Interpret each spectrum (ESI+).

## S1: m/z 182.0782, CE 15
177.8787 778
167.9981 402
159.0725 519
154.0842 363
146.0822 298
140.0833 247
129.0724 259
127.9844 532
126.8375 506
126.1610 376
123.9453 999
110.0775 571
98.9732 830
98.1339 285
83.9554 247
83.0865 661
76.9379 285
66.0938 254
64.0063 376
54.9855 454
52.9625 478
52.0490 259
Neutral losses: CO to 154.0842. Fragments with one fitting formula: 83.0865 C6H11+. The spectrum may be mixed. RT 527 s.

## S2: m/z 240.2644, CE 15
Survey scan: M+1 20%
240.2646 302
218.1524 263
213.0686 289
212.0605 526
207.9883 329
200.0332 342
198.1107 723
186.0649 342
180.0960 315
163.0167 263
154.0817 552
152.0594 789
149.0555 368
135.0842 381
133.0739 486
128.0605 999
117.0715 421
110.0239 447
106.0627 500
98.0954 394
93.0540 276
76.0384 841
Unknown. RT 523 s.

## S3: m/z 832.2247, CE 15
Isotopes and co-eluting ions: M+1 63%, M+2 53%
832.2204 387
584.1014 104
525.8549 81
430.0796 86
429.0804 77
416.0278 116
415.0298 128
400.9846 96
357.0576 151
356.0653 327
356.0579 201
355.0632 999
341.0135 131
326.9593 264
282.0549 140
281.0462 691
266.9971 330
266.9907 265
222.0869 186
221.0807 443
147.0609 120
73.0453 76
Reads as siloxane background ion. RT 523 s.

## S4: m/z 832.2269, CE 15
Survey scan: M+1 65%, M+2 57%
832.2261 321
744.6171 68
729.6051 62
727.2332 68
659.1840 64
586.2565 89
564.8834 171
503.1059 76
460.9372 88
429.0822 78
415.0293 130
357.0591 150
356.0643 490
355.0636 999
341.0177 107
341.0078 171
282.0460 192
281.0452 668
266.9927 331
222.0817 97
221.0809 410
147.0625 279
Reads as siloxane background ion. This scan alone may not settle the call. RT 533 s.

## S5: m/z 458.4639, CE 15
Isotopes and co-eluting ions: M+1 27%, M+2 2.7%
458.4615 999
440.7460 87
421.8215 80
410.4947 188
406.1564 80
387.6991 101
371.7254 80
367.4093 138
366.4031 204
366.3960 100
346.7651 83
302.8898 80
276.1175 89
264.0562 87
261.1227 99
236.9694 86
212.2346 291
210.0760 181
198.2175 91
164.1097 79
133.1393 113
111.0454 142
Fragments with one fitting formula: 111.0454 C6H7O2+. RT 528 s.

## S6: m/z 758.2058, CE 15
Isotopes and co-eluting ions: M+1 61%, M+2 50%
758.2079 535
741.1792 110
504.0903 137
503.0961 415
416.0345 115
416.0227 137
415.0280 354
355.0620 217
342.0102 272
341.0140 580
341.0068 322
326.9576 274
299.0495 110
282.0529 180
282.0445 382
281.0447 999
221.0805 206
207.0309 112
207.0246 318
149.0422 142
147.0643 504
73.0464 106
Neutral losses: NH3 to 741.1792. Formula candidates: C39H36NO15+ 0.31. RT 541 s.

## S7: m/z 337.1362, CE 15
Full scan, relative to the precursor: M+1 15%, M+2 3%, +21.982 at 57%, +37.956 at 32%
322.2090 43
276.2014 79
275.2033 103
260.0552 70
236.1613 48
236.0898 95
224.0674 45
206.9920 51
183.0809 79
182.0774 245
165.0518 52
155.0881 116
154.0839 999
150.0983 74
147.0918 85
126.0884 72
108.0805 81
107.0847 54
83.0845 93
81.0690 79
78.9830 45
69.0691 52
Fragments with one fitting formula: 83.0845 C6H11+, 69.0691 C5H9+. RT 530 s.

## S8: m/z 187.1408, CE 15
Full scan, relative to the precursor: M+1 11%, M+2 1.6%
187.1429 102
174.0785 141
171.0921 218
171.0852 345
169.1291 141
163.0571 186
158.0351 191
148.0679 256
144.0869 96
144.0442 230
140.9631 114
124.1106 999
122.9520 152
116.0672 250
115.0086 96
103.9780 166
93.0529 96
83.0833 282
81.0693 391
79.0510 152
Neutral losses: H2O to 169.1291. RT 521 s.

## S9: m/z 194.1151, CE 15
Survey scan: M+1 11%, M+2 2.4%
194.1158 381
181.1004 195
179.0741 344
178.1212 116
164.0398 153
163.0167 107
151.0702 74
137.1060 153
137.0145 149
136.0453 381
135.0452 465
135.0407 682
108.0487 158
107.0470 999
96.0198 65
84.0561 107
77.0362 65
Best ion formula, uncertain: C11H16NO2+. This scan alone may not settle the call. Much of the strong signal is not assigned to this ion. RT 529 s.

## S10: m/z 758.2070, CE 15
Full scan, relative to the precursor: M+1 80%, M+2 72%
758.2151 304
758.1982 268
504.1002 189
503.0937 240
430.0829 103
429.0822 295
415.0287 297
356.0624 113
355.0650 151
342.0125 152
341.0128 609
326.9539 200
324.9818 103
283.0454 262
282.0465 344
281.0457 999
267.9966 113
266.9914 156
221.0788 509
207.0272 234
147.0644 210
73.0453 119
No confident match or formula. RT 530 s.

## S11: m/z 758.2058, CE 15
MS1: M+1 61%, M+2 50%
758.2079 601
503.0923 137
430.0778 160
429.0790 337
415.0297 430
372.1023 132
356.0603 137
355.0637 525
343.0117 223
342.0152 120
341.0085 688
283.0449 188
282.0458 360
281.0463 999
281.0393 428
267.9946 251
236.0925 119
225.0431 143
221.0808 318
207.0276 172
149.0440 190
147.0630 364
Formula candidates: C39H36NO15+ 0.14; C33H41ClNO17+ 0.10. RT 541 s.

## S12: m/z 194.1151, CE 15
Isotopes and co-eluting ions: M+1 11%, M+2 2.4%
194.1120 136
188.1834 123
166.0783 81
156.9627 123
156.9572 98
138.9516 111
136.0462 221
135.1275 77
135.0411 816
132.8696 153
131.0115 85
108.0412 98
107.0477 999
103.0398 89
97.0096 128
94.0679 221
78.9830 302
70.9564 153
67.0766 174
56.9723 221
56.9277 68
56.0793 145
Best ion formula, uncertain: C11H16NO2+. This scan alone may not settle the call. Much of the strong signal is not assigned to this ion. RT 529 s.

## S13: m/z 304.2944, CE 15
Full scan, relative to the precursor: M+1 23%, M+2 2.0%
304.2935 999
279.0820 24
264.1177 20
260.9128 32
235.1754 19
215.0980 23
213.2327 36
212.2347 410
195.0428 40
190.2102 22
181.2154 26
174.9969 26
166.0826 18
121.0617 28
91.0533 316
Formula candidates: C16H38N3O2+ 0.15. RT 538 s.

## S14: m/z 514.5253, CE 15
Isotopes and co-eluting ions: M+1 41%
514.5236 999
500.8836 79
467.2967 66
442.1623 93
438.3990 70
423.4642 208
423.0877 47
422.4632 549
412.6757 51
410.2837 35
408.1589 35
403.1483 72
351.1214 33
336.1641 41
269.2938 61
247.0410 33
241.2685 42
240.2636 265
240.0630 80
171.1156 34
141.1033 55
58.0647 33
Fragments with one fitting formula: 141.1033 C7H13N2O+, 58.0647 C3H8N+. RT 533 s.

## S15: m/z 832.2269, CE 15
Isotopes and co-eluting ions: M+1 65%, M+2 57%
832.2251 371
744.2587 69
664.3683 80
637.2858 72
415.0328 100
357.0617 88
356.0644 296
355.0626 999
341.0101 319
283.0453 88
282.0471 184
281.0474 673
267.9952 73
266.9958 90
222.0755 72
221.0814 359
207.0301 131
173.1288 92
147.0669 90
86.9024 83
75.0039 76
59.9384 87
Reads as siloxane background ion. This scan alone may not settle the call. RT 533 s.

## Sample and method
Instrument: Waters SYNAPT G2-S
